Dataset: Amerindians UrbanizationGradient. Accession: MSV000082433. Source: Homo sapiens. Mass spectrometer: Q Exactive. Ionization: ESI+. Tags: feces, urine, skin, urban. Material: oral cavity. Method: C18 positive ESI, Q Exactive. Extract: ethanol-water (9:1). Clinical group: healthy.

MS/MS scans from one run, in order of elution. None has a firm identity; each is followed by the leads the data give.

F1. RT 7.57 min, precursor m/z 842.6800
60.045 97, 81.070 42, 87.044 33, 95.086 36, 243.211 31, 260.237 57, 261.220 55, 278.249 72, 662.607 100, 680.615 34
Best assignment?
By mass alone: 95.086 C7H11+, 87.044 C4H7O2+, 81.070 C6H9+, 60.045 C2H6NO+.

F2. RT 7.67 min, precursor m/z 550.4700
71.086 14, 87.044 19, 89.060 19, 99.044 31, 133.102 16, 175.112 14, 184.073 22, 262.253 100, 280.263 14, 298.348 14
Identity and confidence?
By mass alone: 99.044 C5H7O2+, 89.060 C4H9O2+, 87.044 C4H7O2+, 71.086 C5H11+. Possible markers: 89.060 (polyethylene glycol unit). Formula candidates: C30H64NO7+, score 0.34.

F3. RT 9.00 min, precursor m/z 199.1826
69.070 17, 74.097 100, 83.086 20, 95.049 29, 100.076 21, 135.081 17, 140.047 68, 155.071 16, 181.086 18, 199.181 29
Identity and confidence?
By mass alone: 100.076 C5H10NO+, 83.086 C6H11+, 74.097 C4H12N+, 69.070 C5H9+.
